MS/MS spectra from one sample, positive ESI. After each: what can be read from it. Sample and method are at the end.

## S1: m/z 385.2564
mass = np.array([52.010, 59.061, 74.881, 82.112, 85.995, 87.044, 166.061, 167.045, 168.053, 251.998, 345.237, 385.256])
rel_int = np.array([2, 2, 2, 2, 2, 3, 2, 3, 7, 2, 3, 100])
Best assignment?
The ion is C19H38NaO6+. Another ion of the same compound would help confirm this. Observed at 5.3 min.

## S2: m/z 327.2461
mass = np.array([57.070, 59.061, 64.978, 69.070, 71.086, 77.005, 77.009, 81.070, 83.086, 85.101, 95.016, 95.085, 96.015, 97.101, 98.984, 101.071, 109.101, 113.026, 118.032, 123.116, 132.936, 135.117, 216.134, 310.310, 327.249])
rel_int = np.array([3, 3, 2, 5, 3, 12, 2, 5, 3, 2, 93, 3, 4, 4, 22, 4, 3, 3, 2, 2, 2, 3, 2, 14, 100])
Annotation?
Small ions: 81.070 C6H9+, 69.070 C5H9+. Observed at 5.3 min.

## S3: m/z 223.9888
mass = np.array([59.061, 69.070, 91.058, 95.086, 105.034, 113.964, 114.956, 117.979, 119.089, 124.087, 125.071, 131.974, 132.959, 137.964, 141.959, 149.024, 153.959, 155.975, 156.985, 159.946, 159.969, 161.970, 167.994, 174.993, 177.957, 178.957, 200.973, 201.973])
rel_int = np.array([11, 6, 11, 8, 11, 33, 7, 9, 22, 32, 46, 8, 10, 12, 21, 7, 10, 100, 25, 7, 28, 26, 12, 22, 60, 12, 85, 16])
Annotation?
Reads as inorganic or metal-containing ion. Observed at 5.3 min.

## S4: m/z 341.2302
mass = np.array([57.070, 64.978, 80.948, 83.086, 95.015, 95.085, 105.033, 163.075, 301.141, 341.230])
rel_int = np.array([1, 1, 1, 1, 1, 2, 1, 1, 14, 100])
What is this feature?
The ion is C17H34NaO5+. Another ion of the same compound would help confirm this. Observed at 5.4 min.

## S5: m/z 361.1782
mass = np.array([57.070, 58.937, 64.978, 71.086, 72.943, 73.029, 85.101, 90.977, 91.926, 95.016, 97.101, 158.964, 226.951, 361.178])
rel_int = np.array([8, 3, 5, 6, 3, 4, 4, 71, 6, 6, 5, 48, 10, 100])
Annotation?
Small ions: 97.101 C7H13+, 85.101 C6H13+, 73.029 C3H5O2+, 71.086 C5H11+, 57.070 C4H9+. Observed at 5.4 min.

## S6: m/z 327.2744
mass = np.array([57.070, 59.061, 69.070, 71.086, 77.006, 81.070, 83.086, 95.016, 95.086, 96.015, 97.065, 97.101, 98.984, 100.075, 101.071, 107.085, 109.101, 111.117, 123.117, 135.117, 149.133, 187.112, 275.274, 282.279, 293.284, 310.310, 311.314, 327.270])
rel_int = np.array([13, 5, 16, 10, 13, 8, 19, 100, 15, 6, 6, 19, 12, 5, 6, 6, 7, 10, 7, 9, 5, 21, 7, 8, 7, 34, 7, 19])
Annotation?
Small ions: 135.117 C10H15+, 123.117 C9H15+, 111.117 C8H15+, 109.101 C8H13+, 107.085 C8H11+, 101.071 C4H9N2O+, 97.101 C7H13+, 95.086 C7H11+, 83.086 C6H11+, 81.070 C6H9+, 71.086 C5H11+, 69.070 C5H9+, 59.061 C2H7N2+, 57.070 C4H9+. Observed at 5.4 min.

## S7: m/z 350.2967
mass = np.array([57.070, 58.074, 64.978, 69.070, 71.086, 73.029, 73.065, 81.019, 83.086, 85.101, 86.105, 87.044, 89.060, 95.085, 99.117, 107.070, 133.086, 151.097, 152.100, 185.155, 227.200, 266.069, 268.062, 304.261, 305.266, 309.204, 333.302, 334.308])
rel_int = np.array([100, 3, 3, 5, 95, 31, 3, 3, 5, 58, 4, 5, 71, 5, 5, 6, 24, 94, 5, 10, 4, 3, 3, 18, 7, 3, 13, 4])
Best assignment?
Small ions: 107.070 C4H11O3+, 89.060 C4H9O2+, 87.044 C4H7O2+, 85.101 C6H13+, 73.029 C3H5O2+, 71.086 C5H11+, 69.070 C5H9+, 57.070 C4H9+. Commonly read as 89.060 (polyethylene glycol unit), though other structures fit. Observed at 5.4 min.

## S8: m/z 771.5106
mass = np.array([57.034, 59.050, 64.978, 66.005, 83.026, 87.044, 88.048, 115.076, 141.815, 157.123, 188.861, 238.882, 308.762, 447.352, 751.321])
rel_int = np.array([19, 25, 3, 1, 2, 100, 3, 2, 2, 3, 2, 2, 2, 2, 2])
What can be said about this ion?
Small ions: 87.044 C4H7O2+, 59.050 C3H7O+, 57.034 C3H5O+. Observed at 5.4 min.

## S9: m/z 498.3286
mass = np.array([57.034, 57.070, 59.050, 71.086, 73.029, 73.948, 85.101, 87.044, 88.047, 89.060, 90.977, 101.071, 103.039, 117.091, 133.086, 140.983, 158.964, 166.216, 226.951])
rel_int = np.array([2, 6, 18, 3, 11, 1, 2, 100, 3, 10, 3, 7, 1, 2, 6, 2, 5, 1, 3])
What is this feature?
Ion C23H48NO10+, likely [M+NH4]+ of C23H44O10; structure open. Observed at 5.4 min.
Possible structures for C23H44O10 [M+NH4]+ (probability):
  6% CC(=O)OCCOCC(C)OCC(C)OCC(C)OCC(C)OCC(C)OCCOC(C)=O (in silico)
  5% CC(COC(C)COC(C)COC(C)COC(C)COC(C)COC(C)COC=O)OC=O (in silico)
  89% none of these
Annotated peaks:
  m/z 133.086 C6H13O3+
  m/z 89.060 C4H9O2+
  m/z 87.044 C4H7O2+
  m/z 73.029 C3H5O2+
  m/z 59.050 C3H7O+
  m/z 57.070 C4H9+

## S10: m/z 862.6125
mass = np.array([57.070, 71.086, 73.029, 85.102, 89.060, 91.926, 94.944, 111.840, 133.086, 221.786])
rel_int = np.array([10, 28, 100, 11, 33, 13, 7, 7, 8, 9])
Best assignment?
Small ions: 89.060 C4H9O2+, 85.102 C6H13+, 73.029 C3H5O2+, 71.086 C5H11+, 57.070 C4H9+. Commonly read as 89.060 (polyethylene glycol unit), though other structures fit. Observed at 5.6 min.

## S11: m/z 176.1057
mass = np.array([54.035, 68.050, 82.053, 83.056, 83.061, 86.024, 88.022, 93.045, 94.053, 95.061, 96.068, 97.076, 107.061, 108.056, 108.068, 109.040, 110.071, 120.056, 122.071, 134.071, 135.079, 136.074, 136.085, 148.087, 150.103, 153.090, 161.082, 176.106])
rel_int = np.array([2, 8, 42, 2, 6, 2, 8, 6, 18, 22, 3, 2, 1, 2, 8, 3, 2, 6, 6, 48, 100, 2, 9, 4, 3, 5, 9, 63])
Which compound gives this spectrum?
Tentative composition C9H15NNaO+. Another ion of the same compound would help confirm this. Observed at 5.8 min.
Annotated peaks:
  m/z 176.106 C9H15NNaO+ precursor
  m/z 68.050 C4H6N+ loss of C5H9NaO

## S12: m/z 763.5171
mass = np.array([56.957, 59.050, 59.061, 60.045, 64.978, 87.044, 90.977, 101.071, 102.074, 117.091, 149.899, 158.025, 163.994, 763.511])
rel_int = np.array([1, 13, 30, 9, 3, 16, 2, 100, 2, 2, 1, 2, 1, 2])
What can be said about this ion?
Small ions: 101.071 C4H9N2O+, 87.044 C4H7O2+, 60.045 C2H6NO+, 59.061 C2H7N2+, 59.050 C3H7O+. Observed at 6.1 min.

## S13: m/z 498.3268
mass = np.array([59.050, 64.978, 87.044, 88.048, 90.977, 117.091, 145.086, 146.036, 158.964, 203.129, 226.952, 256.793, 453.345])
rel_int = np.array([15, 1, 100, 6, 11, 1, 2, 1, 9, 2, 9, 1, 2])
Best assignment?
Ion C23H48NO10+, likely [M+NH4]+ of C23H44O10; structure open. Observed at 6.1 min.
Possible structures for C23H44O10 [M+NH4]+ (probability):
  6% CC(=O)OCCOCC(C)OCC(C)OCC(C)OCC(C)OCC(C)OCCOC(C)=O (in silico)
  5% CC(COC(C)COC(C)COC(C)COC(C)COC(C)COC(C)COC=O)OC=O (in silico)
  89% none of these
Annotated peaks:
  m/z 87.044 C4H7O2+
  m/z 59.050 C3H7O+

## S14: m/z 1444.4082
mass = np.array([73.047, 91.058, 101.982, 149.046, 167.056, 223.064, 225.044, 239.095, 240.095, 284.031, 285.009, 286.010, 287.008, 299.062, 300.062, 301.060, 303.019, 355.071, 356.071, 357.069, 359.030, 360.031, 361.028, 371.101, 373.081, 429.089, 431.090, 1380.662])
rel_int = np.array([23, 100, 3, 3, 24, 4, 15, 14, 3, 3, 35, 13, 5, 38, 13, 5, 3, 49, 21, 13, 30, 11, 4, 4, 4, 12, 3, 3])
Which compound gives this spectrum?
Reads as siloxane background ion. Observed at 6.2 min.

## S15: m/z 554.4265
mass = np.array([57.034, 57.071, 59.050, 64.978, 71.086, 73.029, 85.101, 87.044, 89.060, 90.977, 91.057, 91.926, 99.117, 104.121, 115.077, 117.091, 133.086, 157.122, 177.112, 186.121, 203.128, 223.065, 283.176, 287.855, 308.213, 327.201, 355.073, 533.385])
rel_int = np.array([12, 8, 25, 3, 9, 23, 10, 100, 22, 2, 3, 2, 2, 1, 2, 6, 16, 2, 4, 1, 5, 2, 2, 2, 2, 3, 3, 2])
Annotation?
Ion C28H60NO9+, likely [M+NH4]+ of C28H56O9; structure open. A better scan would help confirm this. Observed at 6.3 min.
Possible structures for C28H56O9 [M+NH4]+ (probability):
  6% CCCCCCCCCCCCCC(=O)OCCOCCOCCOCCOCCOCCOCCO
  5% CCCCCCCCCCCCOCCOCCOCCOCCOCCOCCOCCC(=O)OC
  89% none of these
Annotated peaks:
  m/z 203.128 C10H19O4+
  m/z 133.086 C6H13O3+
  m/z 117.091 C6H13O2+
  m/z 89.060 C4H9O2+
  m/z 87.044 C4H7O2+
  m/z 85.101 C6H13+
  m/z 73.029 C3H5O2+
  m/z 71.086 C5H11+
  m/z 59.050 C3H7O+
  m/z 57.071 C4H9+
  m/z 57.034 C3H5O+

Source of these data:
Acquired on: Q Exactive
Study design: Metabolic profiling of a molecule named 94NPD1 related to kulomo, from the sea hare-like mollusc Philinopsis speciosa. The run set holds one sample together with blanks and a standard mix.
Run details: method: C18 RP UHPLC, positive LC-MS/MS, Q Exactive; run type: blank
Study: Kulomo-related molecule 94NPD1
Keywords: kulomo, metabolite
